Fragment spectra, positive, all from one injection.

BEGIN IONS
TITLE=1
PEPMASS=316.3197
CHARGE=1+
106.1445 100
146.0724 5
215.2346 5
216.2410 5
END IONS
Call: Ion formula probably C19H42NO2+. This scan alone may not settle the call. Some main peaks are unassigned, so the spectrum may be mixed. RT 11.4 min.

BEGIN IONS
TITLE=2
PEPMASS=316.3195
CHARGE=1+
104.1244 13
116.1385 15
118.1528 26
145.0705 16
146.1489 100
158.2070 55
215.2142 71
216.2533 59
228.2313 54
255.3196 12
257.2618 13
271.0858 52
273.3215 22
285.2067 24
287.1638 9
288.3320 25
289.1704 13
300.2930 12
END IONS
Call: Ion formula probably C19H42NO2+. This scan alone may not settle the call. Some main peaks are unassigned, so the spectrum may be mixed. RT 11.3 min.

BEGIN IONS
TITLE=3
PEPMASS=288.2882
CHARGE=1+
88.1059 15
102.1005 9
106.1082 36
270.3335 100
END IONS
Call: Ion formula probably C17H38NO2+. This scan alone may not settle the call. Some main peaks are unassigned, so the spectrum may be mixed. RT 11.2 min.

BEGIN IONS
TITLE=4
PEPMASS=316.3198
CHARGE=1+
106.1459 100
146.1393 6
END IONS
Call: Ion formula probably C19H42NO2+. This scan alone may not settle the call. Some main peaks are unassigned, so the spectrum may be mixed. RT 11.3 min.

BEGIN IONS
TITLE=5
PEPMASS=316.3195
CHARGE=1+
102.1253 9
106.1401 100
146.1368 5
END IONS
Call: Ion formula probably C19H42NO2+. This scan alone may not settle the call. Some main peaks are unassigned, so the spectrum may be mixed. RT 11.2 min.

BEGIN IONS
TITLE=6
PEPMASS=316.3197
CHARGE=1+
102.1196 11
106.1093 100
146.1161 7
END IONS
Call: Ion formula probably C19H42NO2+. This scan alone may not settle the call. Some main peaks are unassigned, so the spectrum may be mixed. RT 11.3 min.

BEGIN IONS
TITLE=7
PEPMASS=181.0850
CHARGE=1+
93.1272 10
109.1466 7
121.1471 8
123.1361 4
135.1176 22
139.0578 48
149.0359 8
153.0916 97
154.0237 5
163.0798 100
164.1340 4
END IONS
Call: Ion formula probably C10H13O3+. This scan alone may not settle the call. Some main peaks are unassigned, so the spectrum may be mixed. RT 11.3 min.

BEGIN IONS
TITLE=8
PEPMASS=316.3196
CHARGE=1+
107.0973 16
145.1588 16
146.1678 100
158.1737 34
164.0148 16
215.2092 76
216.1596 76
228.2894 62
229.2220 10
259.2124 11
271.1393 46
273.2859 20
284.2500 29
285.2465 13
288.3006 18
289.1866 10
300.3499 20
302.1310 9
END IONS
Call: Ion formula probably C19H42NO2+. This scan alone may not settle the call. Some main peaks are unassigned, so the spectrum may be mixed. RT 11.3 min.

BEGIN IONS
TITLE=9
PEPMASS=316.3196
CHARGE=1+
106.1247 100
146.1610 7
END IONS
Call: Ion formula probably C19H42NO2+. This scan alone may not settle the call. Some main peaks are unassigned, so the spectrum may be mixed. RT 11.3 min.

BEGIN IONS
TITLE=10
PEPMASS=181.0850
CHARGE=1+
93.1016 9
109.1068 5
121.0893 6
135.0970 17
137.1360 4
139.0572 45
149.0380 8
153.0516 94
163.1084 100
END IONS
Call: Ion formula probably C10H13O3+. This scan alone may not settle the call. Some main peaks are unassigned, so the spectrum may be mixed. RT 11.3 min.

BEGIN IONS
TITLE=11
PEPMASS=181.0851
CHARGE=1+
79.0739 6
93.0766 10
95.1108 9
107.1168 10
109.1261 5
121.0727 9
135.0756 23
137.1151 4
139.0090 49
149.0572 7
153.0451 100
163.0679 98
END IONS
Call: Ion formula probably C10H13O3+. This scan alone may not settle the call. Some main peaks are unassigned, so the spectrum may be mixed. RT 11.3 min.

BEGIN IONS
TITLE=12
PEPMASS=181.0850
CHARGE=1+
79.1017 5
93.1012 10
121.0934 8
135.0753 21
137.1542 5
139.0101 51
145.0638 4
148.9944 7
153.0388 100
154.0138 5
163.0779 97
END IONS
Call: Ion formula probably C10H13O3+. This scan alone may not settle the call. Some main peaks are unassigned, so the spectrum may be mixed. RT 11.2 min.

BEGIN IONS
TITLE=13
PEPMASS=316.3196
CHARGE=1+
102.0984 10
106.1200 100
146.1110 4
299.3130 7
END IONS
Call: Ion formula probably C19H42NO2+. This scan alone may not settle the call. Some main peaks are unassigned, so the spectrum may be mixed. RT 11.3 min.

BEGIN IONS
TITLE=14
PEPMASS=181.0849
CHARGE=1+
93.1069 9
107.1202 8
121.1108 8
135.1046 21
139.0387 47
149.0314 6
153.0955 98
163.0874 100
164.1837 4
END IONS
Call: Ion formula probably C10H13O3+. This scan alone may not settle the call. Some main peaks are unassigned, so the spectrum may be mixed. RT 11.2 min.

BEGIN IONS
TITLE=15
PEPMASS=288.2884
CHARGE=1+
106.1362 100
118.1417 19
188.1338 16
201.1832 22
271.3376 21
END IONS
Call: Ion formula probably C17H38NO2+. This scan alone may not settle the call. Some main peaks are unassigned, so the spectrum may be mixed. RT 11.3 min.

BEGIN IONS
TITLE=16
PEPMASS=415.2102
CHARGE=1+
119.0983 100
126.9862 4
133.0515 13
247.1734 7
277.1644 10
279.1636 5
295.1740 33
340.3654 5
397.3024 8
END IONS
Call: Ion formula probably C22H32NaO6+. This scan alone may not settle the call. Some main peaks are unassigned, so the spectrum may be mixed. RT 11.4 min.

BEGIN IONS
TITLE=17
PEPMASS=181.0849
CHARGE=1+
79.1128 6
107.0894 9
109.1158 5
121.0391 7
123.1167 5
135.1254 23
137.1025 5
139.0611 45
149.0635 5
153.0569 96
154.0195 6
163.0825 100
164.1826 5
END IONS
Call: Ion formula probably C10H13O3+. This scan alone may not settle the call. Some main peaks are unassigned, so the spectrum may be mixed. RT 11.2 min.

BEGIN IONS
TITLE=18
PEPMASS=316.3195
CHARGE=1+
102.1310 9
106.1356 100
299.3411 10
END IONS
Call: Ion formula probably C19H42NO2+. This scan alone may not settle the call. Some main peaks are unassigned, so the spectrum may be mixed. RT 11.2 min.

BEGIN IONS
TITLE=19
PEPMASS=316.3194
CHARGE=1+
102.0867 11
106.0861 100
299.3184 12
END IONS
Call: Ion formula probably C19H42NO2+. Confidence 0.61. RT 11.2 min.

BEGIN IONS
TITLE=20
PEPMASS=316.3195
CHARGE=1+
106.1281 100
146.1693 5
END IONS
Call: Ion formula probably C19H42NO2+. This scan alone may not settle the call. Some main peaks are unassigned, so the spectrum may be mixed. RT 11.3 min.

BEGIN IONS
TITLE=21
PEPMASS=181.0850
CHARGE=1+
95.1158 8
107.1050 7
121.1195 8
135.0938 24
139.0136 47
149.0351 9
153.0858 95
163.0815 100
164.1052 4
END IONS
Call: Ion formula probably C10H13O3+. This scan alone may not settle the call. Some main peaks are unassigned, so the spectrum may be mixed. RT 11.2 min.

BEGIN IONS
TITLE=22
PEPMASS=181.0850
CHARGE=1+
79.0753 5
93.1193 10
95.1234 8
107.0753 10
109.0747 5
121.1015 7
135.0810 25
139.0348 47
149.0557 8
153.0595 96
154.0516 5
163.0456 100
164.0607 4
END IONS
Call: Ion formula probably C10H13O3+. This scan alone may not settle the call. Some main peaks are unassigned, so the spectrum may be mixed. RT 11.3 min.

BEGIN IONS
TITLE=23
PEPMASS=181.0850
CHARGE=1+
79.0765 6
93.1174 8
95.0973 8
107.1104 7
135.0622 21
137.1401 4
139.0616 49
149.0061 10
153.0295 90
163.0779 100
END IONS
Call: Ion formula probably C10H13O3+. This scan alone may not settle the call. Some main peaks are unassigned, so the spectrum may be mixed. RT 11.3 min.

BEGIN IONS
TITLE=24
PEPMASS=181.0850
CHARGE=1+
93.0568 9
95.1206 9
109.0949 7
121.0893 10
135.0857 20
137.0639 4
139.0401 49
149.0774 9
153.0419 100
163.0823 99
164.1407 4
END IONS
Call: Ion formula probably C10H13O3+. This scan alone may not settle the call. Some main peaks are unassigned, so the spectrum may be mixed. RT 11.3 min.

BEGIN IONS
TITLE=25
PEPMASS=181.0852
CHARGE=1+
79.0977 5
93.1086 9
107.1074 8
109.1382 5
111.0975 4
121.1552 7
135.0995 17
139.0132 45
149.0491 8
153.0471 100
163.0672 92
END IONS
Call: Ion formula probably C10H13O3+. This scan alone may not settle the call. Some main peaks are unassigned, so the spectrum may be mixed. RT 11.3 min.

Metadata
Organism or sample type: Homo sapiens
Instrument: LTQ Orbitrap Velos (Thermo Scientific)
Material: maternal plasma
Title: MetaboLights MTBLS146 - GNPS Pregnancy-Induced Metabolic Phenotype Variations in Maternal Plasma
